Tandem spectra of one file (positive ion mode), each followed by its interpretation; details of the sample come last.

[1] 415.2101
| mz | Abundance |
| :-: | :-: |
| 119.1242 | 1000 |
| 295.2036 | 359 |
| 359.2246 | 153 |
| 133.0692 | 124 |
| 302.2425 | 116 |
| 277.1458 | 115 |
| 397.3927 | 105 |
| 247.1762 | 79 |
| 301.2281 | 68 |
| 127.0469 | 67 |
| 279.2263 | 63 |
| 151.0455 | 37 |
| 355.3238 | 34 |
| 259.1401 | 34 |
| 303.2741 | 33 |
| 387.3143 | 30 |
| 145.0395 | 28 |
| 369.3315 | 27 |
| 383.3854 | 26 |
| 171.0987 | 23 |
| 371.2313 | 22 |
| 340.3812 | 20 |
Best ion formula, uncertain: C24H31O6+. A better scan would help confirm this. Some main peaks are unassigned, so the spectrum may be mixed. RT = 11.5 min

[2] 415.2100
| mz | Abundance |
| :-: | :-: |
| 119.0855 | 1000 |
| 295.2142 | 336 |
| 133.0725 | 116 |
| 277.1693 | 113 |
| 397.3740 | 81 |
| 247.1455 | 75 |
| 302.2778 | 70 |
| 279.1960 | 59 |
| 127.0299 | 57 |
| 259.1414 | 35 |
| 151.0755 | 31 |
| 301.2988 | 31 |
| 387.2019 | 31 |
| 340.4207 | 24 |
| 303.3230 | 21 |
Best ion formula, uncertain: C24H31O6+. A better scan would help confirm this. (p = 0.78). RT = 11.5 min.
Fragment ions: 119.0855: C9H11+; 279.1960: C17H27O3+

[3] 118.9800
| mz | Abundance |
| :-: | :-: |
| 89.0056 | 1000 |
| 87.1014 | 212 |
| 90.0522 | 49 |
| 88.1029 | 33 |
Likely inorganic or metal-containing ion. A better scan would help confirm this. (p = 0.78). RT = 11.5 min

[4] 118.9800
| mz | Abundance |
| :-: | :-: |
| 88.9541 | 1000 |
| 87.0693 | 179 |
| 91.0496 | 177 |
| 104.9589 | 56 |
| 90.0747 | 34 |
Likely inorganic or metal-containing ion. A better scan would help confirm this. (p = 0.78). RT = 11.6 min

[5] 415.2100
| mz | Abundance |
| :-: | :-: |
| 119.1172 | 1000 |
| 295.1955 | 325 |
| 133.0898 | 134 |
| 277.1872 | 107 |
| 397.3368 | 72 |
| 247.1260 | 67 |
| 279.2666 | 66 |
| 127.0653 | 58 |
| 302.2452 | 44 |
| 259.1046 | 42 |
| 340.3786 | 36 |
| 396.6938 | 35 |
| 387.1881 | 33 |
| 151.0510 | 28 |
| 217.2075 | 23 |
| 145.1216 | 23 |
Best ion formula, uncertain: C22H32NaO6+. A better scan would help confirm this. Some main peaks are unassigned, so the spectrum may be mixed. RT = 11.5 min

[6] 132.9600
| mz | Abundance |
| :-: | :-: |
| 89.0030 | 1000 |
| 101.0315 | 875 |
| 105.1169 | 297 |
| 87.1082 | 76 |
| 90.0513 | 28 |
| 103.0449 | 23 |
Likely inorganic or metal-containing ion. A better scan would help confirm this. (p = 0.78). RT = 11.5 min

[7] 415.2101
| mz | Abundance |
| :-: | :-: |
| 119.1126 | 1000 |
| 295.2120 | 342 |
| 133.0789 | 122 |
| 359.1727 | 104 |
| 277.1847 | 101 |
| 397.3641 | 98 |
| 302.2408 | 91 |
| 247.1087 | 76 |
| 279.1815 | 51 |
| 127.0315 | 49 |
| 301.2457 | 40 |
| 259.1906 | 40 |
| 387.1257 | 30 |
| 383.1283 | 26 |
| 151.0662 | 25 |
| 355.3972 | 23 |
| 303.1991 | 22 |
Best ion formula, uncertain: C24H31O6+. A better scan would help confirm this. Some main peaks are unassigned, so the spectrum may be mixed. RT = 11.5 min

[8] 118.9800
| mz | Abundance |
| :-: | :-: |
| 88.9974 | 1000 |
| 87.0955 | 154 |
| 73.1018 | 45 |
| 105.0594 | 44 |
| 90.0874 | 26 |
Likely inorganic or metal-containing ion. A better scan would help confirm this. (p = 0.78). RT = 11.5 min

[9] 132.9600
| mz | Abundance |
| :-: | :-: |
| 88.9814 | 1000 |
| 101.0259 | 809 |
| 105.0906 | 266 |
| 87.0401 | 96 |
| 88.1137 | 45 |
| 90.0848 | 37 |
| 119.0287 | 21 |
Likely inorganic or metal-containing ion. A better scan would help confirm this. (p = 0.78). RT = 11.5 min

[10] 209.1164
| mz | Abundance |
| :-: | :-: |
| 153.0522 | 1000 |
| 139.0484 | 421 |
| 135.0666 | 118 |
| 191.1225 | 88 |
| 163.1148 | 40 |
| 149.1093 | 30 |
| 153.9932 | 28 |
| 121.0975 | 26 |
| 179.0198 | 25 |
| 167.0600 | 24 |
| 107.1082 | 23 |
Best ion formula, uncertain: C12H17O3+. A better scan would help confirm this. Some main peaks are unassigned, so the spectrum may be mixed. RT = 11.6 min

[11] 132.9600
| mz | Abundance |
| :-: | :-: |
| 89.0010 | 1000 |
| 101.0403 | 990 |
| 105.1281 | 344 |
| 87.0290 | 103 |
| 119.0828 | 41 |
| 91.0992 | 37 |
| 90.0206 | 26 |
Likely inorganic or metal-containing ion. A better scan would help confirm this. (p = 0.78). RT = 11.5 min

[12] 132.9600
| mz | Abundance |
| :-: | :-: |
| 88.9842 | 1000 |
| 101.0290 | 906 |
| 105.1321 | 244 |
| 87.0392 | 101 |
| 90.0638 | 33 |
Likely inorganic or metal-containing ion. A better scan would help confirm this. (p = 0.78). RT = 11.5 min

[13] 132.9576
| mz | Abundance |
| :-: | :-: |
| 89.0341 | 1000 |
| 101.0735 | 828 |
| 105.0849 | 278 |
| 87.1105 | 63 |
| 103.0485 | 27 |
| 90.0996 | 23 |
Likely inorganic or metal-containing ion. A better scan would help confirm this. (p = 0.73). RT = 11.5 min

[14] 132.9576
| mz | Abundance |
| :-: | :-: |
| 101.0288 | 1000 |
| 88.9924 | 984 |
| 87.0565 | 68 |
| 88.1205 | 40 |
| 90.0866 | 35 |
Likely inorganic or metal-containing ion. A better scan would help confirm this. (p = 0.64). RT = 11.5 min

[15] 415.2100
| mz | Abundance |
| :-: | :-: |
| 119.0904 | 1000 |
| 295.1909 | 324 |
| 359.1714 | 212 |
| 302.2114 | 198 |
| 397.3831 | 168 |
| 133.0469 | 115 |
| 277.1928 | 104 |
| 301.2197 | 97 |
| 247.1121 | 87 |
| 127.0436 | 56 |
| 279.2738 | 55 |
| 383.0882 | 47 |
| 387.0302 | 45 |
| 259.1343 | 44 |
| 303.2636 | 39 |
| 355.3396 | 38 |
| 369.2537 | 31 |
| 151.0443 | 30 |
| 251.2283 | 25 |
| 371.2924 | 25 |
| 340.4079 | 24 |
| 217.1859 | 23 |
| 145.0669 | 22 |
Best ion formula, uncertain: C24H31O6+. A better scan would help confirm this. RT = 11.5 min

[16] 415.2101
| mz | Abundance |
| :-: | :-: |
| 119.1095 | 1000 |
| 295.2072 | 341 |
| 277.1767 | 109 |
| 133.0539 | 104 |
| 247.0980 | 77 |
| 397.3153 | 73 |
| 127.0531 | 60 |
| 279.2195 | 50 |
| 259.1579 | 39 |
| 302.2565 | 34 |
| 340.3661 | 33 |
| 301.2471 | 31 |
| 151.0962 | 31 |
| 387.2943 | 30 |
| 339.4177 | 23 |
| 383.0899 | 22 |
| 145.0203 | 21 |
Best ion formula, uncertain: C24H31O6+. A better scan would help confirm this. Some main peaks are unassigned, so the spectrum may be mixed. RT = 11.5 min

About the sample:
Source: Homo sapiens
Acquired on: LTQ Orbitrap Velos (Thermo Scientific)
Material: maternal plasma
Study: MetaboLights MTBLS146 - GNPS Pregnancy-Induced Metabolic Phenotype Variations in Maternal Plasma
